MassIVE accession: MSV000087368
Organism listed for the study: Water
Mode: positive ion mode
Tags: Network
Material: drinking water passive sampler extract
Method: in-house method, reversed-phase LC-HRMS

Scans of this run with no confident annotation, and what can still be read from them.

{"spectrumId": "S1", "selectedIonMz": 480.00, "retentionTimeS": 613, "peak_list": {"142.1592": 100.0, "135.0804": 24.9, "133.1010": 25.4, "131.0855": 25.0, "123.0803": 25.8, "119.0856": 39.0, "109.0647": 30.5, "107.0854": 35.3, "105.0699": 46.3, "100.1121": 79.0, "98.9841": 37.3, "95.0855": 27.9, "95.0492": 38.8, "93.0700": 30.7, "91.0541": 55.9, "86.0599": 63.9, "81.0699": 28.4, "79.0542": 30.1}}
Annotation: Low-mass fragments fit 142.1592 C9H20N+, 135.0804 C9H11O+, 133.1010 C10H13+, 131.0855 C10H11+, 123.0803 C8H11O+, 119.0856 C9H11+, 109.0647 C7H9O+, 107.0854 C8H11+, 105.0699 C8H9+, 100.1121 C6H14N+, 95.0855 C7H11+, 95.0492 C6H7O+, 93.0700 C7H9+, 91.0541 C7H7+, 86.0599 C4H8NO+, 81.0699 C6H9+, 79.0542 C6H7+.

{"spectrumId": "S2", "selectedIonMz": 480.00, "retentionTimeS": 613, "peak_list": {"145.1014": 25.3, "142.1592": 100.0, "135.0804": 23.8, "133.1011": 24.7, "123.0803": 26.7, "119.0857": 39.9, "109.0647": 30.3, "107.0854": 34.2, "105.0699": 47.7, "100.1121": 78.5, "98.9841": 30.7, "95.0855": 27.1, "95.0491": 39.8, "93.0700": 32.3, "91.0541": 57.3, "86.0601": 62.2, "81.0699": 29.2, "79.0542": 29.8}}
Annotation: Low-mass fragments fit 145.1014 C11H13+, 142.1592 C9H20N+, 135.0804 C9H11O+, 133.1011 C10H13+, 123.0803 C8H11O+, 119.0857 C9H11+, 109.0647 C7H9O+, 107.0854 C8H11+, 105.0699 C8H9+, 100.1121 C6H14N+, 95.0855 C7H11+, 95.0491 C6H7O+, 93.0700 C7H9+, 91.0541 C7H7+, 86.0601 C4H8NO+, 81.0699 C6H9+, 79.0542 C6H7+.

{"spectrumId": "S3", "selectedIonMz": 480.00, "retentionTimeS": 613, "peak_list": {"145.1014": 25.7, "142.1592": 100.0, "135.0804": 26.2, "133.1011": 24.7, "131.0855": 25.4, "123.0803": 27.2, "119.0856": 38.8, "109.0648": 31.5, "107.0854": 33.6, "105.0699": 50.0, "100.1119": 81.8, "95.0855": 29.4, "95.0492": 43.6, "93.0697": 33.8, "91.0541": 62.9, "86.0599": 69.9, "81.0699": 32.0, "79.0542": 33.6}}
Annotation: Low-mass fragments fit 145.1014 C11H13+, 142.1592 C9H20N+, 135.0804 C9H11O+, 133.1011 C10H13+, 131.0855 C10H11+, 123.0803 C8H11O+, 119.0856 C9H11+, 109.0648 C7H9O+, 107.0854 C8H11+, 105.0699 C8H9+, 100.1119 C6H14N+, 95.0855 C7H11+, 95.0492 C6H7O+, 93.0697 C7H9+, 91.0541 C7H7+, 86.0599 C4H8NO+, 81.0699 C6H9+, 79.0542 C6H7+.

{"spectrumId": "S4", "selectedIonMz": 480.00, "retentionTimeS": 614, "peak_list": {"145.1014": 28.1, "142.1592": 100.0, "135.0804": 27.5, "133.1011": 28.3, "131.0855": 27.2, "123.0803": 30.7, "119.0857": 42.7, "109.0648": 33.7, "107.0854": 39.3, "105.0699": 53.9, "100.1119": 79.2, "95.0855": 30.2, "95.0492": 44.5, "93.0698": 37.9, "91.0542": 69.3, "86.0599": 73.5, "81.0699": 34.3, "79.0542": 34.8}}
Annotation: Low-mass fragments fit 145.1014 C11H13+, 142.1592 C9H20N+, 135.0804 C9H11O+, 133.1011 C10H13+, 131.0855 C10H11+, 123.0803 C8H11O+, 119.0857 C9H11+, 109.0648 C7H9O+, 107.0854 C8H11+, 105.0699 C8H9+, 100.1119 C6H14N+, 95.0855 C7H11+, 95.0492 C6H7O+, 93.0698 C7H9+, 91.0542 C7H7+, 86.0599 C4H8NO+, 81.0699 C6H9+, 79.0542 C6H7+.

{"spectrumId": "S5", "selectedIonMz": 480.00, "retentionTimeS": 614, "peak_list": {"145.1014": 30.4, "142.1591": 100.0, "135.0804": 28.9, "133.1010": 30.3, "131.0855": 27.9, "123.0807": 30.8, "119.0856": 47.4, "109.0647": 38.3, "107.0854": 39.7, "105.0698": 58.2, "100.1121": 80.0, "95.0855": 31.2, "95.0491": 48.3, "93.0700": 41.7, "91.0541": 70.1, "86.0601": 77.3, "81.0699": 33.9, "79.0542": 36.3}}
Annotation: Low-mass fragments fit 145.1014 C11H13+, 142.1591 C9H20N+, 135.0804 C9H11O+, 133.1010 C10H13+, 131.0855 C10H11+, 123.0807 C8H11O+, 119.0856 C9H11+, 109.0647 C7H9O+, 107.0854 C8H11+, 105.0698 C8H9+, 100.1121 C6H14N+, 95.0855 C7H11+, 95.0491 C6H7O+, 93.0700 C7H9+, 91.0541 C7H7+, 86.0601 C4H8NO+, 81.0699 C6H9+, 79.0542 C6H7+.

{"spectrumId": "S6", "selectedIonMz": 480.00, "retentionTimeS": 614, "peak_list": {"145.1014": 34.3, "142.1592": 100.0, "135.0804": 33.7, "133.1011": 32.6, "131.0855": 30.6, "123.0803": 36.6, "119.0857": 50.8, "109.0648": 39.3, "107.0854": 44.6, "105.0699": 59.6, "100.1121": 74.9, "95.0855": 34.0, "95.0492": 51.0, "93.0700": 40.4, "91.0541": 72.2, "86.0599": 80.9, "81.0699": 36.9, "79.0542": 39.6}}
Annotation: Low-mass fragments fit 145.1014 C11H13+, 142.1592 C9H20N+, 135.0804 C9H11O+, 133.1011 C10H13+, 131.0855 C10H11+, 123.0803 C8H11O+, 119.0857 C9H11+, 109.0648 C7H9O+, 107.0854 C8H11+, 105.0699 C8H9+, 100.1121 C6H14N+, 95.0855 C7H11+, 95.0492 C6H7O+, 93.0700 C7H9+, 91.0541 C7H7+, 86.0599 C4H8NO+, 81.0699 C6H9+, 79.0542 C6H7+.

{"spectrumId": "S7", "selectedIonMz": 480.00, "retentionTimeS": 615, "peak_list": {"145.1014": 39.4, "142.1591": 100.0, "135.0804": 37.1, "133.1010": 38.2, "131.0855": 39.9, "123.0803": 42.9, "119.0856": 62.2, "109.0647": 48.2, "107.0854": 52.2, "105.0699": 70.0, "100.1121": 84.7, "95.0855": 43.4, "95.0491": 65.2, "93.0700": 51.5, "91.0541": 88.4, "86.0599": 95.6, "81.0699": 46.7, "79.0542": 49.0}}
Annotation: Low-mass fragments fit 145.1014 C11H13+, 142.1591 C9H20N+, 135.0804 C9H11O+, 133.1010 C10H13+, 131.0855 C10H11+, 123.0803 C8H11O+, 119.0856 C9H11+, 109.0647 C7H9O+, 107.0854 C8H11+, 105.0699 C8H9+, 100.1121 C6H14N+, 95.0855 C7H11+, 95.0491 C6H7O+, 93.0700 C7H9+, 91.0541 C7H7+, 86.0599 C4H8NO+, 81.0699 C6H9+, 79.0542 C6H7+.

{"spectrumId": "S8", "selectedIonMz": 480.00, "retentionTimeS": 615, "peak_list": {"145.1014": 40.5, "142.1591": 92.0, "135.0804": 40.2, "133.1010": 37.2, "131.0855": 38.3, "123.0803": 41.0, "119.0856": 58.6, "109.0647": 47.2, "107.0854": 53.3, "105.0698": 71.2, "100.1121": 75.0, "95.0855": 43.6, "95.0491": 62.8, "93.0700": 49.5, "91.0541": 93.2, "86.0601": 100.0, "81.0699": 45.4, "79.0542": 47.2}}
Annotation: Low-mass fragments fit 145.1014 C11H13+, 142.1591 C9H20N+, 135.0804 C9H11O+, 133.1010 C10H13+, 131.0855 C10H11+, 123.0803 C8H11O+, 119.0856 C9H11+, 109.0647 C7H9O+, 107.0854 C8H11+, 105.0698 C8H9+, 100.1121 C6H14N+, 95.0855 C7H11+, 95.0491 C6H7O+, 93.0700 C7H9+, 91.0541 C7H7+, 86.0601 C4H8NO+, 81.0699 C6H9+, 79.0542 C6H7+.
